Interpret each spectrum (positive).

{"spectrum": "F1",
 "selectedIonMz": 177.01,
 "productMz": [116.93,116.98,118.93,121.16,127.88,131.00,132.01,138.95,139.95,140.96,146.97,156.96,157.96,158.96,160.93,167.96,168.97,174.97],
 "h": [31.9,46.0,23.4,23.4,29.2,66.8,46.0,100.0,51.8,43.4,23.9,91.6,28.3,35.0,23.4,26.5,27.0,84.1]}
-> Likely inorganic or metal-containing ion. Retention time: 8.5 min.

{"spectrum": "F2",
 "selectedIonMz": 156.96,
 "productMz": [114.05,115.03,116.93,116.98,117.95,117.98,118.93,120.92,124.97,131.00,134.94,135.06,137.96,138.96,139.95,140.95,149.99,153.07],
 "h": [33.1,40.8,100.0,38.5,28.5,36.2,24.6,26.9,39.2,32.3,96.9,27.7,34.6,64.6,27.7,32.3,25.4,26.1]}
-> Likely inorganic or metal-containing ion. Retention time: 8.5 min.

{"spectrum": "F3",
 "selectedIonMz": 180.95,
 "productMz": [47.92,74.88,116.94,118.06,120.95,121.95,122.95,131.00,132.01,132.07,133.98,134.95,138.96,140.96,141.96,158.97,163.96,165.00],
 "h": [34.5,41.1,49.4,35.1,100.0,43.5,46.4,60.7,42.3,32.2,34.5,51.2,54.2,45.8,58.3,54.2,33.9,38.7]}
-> Likely inorganic or metal-containing ion. Retention time: 8.5 min.

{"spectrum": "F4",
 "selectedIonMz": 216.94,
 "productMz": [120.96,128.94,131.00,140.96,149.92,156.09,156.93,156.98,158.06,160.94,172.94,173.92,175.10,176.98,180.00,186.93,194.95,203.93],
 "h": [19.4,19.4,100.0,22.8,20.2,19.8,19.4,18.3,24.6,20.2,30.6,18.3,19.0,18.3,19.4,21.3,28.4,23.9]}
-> Likely inorganic or metal-containing ion. Retention time: 8.5 min.

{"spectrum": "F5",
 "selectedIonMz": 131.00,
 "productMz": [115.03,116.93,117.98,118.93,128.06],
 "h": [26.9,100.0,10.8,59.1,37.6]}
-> Likely inorganic or metal-containing ion. Retention time: 8.6 min.

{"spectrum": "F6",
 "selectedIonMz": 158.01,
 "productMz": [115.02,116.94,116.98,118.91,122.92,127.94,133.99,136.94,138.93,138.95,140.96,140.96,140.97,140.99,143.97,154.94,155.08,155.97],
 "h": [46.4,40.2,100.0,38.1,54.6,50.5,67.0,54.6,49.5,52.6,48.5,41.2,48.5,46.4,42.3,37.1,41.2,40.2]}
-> Likely inorganic or metal-containing ion. Retention time: 9.1 min.

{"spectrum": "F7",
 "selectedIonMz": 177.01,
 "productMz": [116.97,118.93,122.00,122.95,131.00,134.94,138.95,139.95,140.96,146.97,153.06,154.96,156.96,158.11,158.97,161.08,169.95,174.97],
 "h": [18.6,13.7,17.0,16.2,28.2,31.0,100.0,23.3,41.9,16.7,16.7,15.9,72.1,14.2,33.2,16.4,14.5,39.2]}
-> Likely inorganic or metal-containing ion. Retention time: 9.1 min.

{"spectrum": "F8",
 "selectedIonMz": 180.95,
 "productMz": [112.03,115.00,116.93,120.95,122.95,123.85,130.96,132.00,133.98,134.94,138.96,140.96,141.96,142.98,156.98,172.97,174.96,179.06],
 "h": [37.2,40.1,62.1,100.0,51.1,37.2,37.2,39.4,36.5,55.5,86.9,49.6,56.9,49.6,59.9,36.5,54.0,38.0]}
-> Likely inorganic or metal-containing ion. Retention time: 9.1 min.

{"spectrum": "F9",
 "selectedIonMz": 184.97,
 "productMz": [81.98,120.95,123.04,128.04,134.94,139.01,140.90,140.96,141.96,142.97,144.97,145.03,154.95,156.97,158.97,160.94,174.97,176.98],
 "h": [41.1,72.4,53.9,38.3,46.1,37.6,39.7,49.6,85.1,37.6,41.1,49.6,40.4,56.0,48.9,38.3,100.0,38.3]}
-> Likely inorganic or metal-containing ion. Retention time: 9.3 min.

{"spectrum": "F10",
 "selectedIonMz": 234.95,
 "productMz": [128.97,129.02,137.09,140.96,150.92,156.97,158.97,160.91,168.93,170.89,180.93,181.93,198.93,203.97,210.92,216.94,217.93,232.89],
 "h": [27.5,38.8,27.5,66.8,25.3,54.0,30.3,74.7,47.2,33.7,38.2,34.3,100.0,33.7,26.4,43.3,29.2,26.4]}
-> Likely inorganic or metal-containing ion. Retention time: 9.4 min.

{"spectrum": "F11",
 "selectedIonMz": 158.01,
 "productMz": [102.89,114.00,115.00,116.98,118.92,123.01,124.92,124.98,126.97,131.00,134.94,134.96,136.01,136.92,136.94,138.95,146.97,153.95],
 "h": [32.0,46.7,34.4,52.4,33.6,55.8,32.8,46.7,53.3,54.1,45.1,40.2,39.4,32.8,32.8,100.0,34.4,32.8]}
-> Likely inorganic or metal-containing ion. Retention time: 9.8 min.

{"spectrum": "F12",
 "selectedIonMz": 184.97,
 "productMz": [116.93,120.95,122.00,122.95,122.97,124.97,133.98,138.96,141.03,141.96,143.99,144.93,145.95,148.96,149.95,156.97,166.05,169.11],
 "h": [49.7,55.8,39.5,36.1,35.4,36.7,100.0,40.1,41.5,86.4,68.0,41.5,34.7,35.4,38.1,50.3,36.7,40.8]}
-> Likely inorganic or metal-containing ion. Retention time: 9.9 min.

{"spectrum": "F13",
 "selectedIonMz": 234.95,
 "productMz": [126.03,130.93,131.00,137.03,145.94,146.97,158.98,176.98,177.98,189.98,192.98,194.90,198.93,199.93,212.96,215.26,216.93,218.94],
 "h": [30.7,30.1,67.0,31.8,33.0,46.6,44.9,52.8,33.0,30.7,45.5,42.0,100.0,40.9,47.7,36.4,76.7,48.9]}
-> Likely inorganic or metal-containing ion. Retention time: 9.9 min.

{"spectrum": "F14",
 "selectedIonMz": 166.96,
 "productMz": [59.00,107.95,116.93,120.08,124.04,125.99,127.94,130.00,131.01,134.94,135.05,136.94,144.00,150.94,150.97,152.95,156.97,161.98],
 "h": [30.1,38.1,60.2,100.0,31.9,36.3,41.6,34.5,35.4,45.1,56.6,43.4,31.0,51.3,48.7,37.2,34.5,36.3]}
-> Likely inorganic or metal-containing ion. Retention time: 9.9 min.

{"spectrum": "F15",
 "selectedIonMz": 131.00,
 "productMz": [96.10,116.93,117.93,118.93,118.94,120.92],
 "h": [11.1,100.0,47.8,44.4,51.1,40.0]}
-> Likely inorganic or metal-containing ion. Retention time: 10.0 min.

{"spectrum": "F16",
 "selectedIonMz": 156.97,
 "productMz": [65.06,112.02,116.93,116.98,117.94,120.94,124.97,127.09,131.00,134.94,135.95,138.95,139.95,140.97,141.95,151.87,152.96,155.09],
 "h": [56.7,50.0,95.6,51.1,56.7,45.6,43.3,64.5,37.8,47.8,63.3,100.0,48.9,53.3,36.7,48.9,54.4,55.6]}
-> Likely inorganic or metal-containing ion. Retention time: 10.0 min.

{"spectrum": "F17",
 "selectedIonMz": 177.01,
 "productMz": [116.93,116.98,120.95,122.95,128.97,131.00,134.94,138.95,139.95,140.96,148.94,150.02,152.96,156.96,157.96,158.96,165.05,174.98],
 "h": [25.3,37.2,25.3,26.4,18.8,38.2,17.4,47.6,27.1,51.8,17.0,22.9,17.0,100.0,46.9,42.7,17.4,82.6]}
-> Likely inorganic or metal-containing ion. Retention time: 10.1 min.

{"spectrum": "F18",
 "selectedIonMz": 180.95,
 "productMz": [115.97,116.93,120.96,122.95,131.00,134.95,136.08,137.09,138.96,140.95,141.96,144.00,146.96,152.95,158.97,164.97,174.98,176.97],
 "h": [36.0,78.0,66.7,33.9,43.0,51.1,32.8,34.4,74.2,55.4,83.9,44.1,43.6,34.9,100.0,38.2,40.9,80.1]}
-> Likely inorganic or metal-containing ion. Retention time: 10.1 min.

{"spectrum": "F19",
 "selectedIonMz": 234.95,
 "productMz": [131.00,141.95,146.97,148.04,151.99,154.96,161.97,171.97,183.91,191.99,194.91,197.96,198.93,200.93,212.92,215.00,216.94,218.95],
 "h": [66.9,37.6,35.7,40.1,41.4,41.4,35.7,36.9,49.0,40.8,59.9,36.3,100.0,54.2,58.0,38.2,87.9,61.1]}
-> Likely inorganic or metal-containing ion. Retention time: 10.3 min.

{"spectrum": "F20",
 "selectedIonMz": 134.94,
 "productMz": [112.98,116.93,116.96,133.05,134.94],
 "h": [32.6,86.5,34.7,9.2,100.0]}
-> Likely inorganic or metal-containing ion. Retention time: 10.5 min.

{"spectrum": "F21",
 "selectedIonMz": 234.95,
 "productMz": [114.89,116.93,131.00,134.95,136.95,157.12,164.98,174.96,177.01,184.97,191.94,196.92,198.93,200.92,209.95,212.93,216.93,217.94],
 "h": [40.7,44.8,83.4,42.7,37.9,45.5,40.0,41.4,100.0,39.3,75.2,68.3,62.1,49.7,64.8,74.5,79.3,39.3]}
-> Likely inorganic or metal-containing ion. Retention time: 10.7 min.

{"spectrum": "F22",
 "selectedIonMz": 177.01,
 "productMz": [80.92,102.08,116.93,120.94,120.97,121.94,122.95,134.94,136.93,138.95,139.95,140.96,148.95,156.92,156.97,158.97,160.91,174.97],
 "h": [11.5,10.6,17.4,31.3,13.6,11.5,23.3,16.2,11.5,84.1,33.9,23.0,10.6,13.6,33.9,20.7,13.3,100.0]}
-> Likely inorganic or metal-containing ion. Retention time: 10.7 min.

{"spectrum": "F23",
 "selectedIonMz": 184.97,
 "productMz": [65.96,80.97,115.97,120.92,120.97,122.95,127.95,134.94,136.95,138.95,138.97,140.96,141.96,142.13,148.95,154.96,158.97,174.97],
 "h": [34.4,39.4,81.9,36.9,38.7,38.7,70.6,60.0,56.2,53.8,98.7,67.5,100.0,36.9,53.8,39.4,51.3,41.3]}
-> Likely inorganic or metal-containing ion. Retention time: 10.7 min.

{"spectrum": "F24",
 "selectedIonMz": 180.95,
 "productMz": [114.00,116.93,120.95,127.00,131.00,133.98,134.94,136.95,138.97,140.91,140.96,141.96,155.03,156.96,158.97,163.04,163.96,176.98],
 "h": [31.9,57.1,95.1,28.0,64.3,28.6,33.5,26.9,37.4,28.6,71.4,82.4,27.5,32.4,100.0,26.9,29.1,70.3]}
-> Likely inorganic or metal-containing ion. Retention time: 10.8 min.

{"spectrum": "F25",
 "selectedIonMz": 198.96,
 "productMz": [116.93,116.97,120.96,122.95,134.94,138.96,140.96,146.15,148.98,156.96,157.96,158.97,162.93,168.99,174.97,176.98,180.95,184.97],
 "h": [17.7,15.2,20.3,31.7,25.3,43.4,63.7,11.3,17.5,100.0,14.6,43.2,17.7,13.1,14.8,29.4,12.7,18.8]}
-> Likely inorganic or metal-containing ion. Retention time: 10.9 min.

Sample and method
Sample origin: Homo sapiens
MS platform: maXis
Preparation in this study: Sputum collected in liquid nitrogen dewar; extracted with ethyl acetate and methanol; 1 hour HPLC run on maXis QTOF.
Study design: Sputum samples from cystic fibrosis patients were collected at a clinic and extracted with organic solvents. The study profiles metabolites in sputum by HPLC-MS, with extracted versus stored sample sets apparently compared.
Material: sputum
Clinical group: cystic fibrosis
Method: maXis, HPLC 1 hour
Project: HPLC CF Sputa Ex v St May 2014 maxis
